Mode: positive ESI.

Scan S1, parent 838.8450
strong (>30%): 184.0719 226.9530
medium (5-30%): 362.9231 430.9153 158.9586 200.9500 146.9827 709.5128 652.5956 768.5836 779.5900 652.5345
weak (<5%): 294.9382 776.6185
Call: Probably not a sample metabolite as such: salt cluster ion, C12H8O20F6Na11+. This scan alone may not settle the call. Estimated probability 0.82. Observed at 540 s.

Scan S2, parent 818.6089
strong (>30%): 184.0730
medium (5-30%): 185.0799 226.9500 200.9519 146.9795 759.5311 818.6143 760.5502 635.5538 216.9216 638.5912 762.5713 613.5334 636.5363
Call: C48H85NO7P+; most likely C48H84NO7P as [M+H]+. No structure assigned. Class: Glycerophospholipids. Estimated probability 0.76. Observed at 541 s.
Peak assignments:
184.0730 C5H15NO4P+
185.0799 C9H13O4+
613.5334 C37H74O4P+
759.5311 C45H76O7P+
818.6143 precursor

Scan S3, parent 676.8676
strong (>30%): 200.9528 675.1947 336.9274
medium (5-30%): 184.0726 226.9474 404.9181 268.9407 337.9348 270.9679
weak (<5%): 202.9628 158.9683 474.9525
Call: Reads as inorganic or metal-containing ion. Estimated probability 0.80. Observed at 545 s.

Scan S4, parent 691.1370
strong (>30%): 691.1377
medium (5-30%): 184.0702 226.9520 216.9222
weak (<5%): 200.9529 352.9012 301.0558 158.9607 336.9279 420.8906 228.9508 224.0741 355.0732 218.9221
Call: Reads as inorganic or metal-containing ion. This scan alone may not settle the call. Estimated probability 0.78. Observed at 546 s.

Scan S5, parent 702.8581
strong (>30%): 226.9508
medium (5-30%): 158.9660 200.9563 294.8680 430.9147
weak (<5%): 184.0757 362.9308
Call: Probably not a sample metabolite as such: salt cluster ion, C7H14O21P2Na9+. This scan alone may not settle the call. Estimated probability 0.80. Observed at 549 s.

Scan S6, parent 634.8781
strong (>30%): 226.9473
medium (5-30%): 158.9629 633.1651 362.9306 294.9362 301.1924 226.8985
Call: Reads as inorganic or metal-containing ion. Estimated probability 0.80. Observed at 552 s.

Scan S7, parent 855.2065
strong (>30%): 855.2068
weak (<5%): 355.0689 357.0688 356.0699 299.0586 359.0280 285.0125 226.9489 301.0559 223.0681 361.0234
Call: Reads as siloxane background ion. Estimated probability 0.95. Observed at 558 s.

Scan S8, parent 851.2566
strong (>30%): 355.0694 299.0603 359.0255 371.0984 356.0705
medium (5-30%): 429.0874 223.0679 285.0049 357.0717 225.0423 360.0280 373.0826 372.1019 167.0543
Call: Reads as siloxane background ion. Estimated probability 0.95. Observed at 558 s.

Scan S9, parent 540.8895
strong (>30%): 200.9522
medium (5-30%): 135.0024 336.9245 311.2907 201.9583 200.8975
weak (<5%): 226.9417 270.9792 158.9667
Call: Reads as inorganic or metal-containing ion. Estimated probability 0.80. Observed at 559 s.

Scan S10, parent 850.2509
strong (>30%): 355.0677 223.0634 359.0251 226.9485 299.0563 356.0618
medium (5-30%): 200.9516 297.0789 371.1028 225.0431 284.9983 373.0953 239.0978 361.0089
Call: Reads as siloxane background ion. This scan alone may not settle the call. Estimated probability 0.93. Observed at 560 s.

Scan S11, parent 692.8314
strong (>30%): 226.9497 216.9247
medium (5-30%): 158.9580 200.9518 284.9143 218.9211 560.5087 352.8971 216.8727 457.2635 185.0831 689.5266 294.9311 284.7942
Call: Reads as inorganic or metal-containing ion. This scan alone may not settle the call. Estimated probability 0.78. Observed at 562 s.

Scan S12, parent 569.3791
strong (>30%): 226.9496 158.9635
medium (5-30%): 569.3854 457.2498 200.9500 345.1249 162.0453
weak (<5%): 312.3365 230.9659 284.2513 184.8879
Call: Ion formula C33H54NaO6+; adduct and structure open. This ion alone may not settle the call. Much of the strong signal is not assigned to this ion. Observed at 563 s.

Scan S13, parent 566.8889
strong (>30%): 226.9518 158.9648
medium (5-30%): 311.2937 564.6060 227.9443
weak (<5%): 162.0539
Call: Reads as inorganic or metal-containing ion. Estimated probability 0.80. Observed at 565 s.

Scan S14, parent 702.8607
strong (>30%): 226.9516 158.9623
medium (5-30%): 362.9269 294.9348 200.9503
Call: Probably not a sample metabolite as such: salt cluster ion, C7H14O21P2Na9+. This scan alone may not settle the call. Estimated probability 0.80. Observed at 569 s.

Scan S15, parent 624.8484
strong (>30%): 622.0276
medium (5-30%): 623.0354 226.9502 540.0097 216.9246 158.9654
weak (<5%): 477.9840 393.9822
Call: Reads as inorganic or metal-containing ion. This scan alone may not settle the call. Estimated probability 0.78. Observed at 570 s.

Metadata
Source given for the study: animalia
Mass spectrometer: maXis
Preparation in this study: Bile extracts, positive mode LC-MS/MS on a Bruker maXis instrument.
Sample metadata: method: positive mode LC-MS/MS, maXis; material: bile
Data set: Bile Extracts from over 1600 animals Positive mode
